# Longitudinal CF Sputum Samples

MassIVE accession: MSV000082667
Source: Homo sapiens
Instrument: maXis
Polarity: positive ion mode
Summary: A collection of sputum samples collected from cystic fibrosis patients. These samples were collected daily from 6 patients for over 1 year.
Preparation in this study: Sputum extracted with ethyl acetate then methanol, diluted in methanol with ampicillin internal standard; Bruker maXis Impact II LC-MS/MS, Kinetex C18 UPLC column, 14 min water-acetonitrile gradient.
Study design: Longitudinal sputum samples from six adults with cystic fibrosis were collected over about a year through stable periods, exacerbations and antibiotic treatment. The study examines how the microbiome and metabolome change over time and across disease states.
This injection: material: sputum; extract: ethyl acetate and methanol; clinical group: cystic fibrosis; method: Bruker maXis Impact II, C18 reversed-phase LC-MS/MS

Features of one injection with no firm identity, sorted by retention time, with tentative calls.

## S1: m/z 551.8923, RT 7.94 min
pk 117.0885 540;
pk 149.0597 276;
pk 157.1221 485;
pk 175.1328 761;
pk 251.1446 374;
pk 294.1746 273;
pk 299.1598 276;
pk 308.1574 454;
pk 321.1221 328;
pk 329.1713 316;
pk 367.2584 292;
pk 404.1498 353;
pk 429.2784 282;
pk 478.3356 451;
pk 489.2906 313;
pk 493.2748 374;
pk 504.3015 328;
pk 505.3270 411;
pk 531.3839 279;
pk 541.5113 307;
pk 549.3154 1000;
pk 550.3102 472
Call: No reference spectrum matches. No confident formula. Small ions: 157.1221 C9H17O2+.

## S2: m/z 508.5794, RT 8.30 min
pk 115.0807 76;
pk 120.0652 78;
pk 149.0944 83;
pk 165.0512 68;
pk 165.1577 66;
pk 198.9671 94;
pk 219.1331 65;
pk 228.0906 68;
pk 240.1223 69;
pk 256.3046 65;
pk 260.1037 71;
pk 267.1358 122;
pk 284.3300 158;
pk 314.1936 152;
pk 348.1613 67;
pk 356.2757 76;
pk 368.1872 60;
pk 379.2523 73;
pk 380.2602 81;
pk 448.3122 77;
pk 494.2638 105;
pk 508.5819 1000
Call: Tentative composition C35H74N+.

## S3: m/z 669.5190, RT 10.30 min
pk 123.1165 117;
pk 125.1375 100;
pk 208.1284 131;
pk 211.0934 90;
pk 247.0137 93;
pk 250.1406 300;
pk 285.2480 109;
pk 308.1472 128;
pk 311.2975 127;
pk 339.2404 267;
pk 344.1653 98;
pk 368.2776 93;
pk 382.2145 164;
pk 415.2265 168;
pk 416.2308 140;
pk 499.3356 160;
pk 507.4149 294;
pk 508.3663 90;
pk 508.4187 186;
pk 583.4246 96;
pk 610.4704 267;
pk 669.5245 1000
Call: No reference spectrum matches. No confident formula. Small ions: 123.1165 C9H15+.

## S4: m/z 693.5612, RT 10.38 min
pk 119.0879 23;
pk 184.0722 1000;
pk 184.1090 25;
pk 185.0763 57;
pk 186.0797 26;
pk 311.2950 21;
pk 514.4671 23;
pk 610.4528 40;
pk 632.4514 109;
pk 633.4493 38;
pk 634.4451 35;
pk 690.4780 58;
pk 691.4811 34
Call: [M+H]+ of PC O-30:0, C38H78NO7P. What was isolated is the M+1 isotope of that ion. (p = 0.92)

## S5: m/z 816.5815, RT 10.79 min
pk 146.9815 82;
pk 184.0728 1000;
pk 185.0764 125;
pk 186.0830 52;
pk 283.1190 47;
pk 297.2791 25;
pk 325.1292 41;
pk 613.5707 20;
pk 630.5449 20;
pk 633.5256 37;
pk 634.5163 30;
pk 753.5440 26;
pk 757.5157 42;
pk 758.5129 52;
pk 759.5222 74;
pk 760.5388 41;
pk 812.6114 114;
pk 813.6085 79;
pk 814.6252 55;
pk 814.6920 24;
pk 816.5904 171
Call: Tentative composition C46H84NNaO7P+. This ion alone may not settle the call. (p = 0.77).
Annotated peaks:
  816.5904: precursor
  757.5157: C43H75NaO7P+
  146.9815: C2H5NaO4P+

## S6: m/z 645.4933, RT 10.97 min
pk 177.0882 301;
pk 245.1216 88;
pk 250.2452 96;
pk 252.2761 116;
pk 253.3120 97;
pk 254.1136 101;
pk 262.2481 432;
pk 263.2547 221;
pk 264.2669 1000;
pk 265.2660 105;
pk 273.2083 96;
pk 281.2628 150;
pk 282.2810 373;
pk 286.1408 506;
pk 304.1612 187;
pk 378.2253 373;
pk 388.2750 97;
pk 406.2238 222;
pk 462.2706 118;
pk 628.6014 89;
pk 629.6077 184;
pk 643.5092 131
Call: Tentative composition C35H70N2O6P+.

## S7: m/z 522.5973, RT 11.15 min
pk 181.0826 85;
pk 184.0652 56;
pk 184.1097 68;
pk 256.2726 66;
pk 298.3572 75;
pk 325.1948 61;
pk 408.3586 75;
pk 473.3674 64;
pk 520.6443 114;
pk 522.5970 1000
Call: Tentative composition C36H76N+.
